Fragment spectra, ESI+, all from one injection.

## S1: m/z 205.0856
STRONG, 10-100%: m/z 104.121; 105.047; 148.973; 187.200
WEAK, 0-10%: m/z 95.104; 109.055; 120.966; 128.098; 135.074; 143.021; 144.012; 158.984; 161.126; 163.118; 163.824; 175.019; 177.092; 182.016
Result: Composition C12H13O3+; not identified further. A better scan would help confirm this. Some main peaks are unassigned, so the spectrum may be mixed. It comes off at 1009 s.

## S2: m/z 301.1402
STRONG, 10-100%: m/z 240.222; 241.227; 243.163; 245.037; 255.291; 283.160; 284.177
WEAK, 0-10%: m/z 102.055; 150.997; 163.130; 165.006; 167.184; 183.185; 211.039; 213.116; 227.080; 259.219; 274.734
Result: Composition C16H22NaO4+; not identified further. This ion alone may not settle the call. It comes off at 1022 s.

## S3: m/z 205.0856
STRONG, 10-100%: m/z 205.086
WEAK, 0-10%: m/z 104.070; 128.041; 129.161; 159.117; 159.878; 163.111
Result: Ion formula probably C12H13O3+. A better scan would help confirm this. It comes off at 1024 s.

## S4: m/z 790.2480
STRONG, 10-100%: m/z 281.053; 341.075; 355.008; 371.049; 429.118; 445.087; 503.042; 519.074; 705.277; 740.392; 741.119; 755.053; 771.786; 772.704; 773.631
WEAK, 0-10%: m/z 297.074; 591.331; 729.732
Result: Reads as siloxane background ion. A better scan would help confirm this. Confidence 0.93. It comes off at 1032 s.

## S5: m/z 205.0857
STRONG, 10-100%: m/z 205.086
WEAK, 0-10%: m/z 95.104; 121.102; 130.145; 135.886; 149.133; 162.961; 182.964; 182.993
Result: Ion formula probably C12H13O3+. A better scan would help confirm this. It comes off at 1036 s.

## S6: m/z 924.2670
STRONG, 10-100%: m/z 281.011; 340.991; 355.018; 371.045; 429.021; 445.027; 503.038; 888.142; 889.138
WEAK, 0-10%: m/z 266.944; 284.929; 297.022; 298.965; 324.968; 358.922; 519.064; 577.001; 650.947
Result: Reads as siloxane background ion. A better scan would help confirm this. Confidence 0.93. It comes off at 1041 s.

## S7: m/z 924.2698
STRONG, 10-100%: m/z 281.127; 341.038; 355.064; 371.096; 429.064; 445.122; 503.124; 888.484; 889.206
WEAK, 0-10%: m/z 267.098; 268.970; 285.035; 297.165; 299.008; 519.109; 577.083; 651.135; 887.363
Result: Reads as siloxane background ion. A better scan would help confirm this. Confidence 0.93. It comes off at 1049 s.

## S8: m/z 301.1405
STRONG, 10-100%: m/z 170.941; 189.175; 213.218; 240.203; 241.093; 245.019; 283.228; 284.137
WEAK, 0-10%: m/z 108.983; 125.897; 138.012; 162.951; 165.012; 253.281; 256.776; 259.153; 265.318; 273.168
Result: Composition C16H22NaO4+; not identified further. This ion alone may not settle the call. It comes off at 1052 s.

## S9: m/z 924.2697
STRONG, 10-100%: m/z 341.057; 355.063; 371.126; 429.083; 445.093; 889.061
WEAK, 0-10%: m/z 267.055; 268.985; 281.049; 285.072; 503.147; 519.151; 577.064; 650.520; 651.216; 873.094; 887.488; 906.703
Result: Reads as siloxane background ion. A better scan would help confirm this. Confidence 0.93. It comes off at 1061 s.

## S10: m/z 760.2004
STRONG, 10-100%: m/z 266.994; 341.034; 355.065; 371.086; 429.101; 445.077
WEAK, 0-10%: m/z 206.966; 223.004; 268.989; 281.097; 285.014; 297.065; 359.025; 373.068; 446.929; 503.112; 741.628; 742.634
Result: Reads as siloxane background ion. A better scan would help confirm this. Confidence 0.93. It comes off at 1062 s.

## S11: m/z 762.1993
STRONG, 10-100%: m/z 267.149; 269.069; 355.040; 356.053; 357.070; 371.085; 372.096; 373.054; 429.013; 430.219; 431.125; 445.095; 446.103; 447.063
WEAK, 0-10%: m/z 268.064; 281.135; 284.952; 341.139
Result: Reads as siloxane background ion. A better scan would help confirm this. Confidence 0.93. It comes off at 1065 s.

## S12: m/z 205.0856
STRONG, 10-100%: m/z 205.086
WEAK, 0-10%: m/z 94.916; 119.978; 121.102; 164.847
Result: Ion formula probably C12H13O3+. It comes off at 1065 s.

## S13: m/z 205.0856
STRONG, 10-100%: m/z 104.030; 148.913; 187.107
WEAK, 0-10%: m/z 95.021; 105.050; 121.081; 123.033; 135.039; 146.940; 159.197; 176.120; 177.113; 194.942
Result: Ion formula probably C12H13O3+. A better scan would help confirm this. Some main peaks are unassigned, so the spectrum may be mixed. It comes off at 1065 s.

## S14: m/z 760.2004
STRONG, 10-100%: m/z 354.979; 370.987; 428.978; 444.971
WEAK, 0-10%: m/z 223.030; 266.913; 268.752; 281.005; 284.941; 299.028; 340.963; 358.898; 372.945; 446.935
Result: Reads as siloxane background ion. A better scan would help confirm this. Confidence 0.93. It comes off at 1071 s.

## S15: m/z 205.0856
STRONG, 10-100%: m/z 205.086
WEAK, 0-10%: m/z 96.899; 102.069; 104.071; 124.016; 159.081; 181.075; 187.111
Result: Ion formula probably C12H13O3+. A better scan would help confirm this. It comes off at 1074 s.

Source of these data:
Acquired on: LTQ Velos ETD
Study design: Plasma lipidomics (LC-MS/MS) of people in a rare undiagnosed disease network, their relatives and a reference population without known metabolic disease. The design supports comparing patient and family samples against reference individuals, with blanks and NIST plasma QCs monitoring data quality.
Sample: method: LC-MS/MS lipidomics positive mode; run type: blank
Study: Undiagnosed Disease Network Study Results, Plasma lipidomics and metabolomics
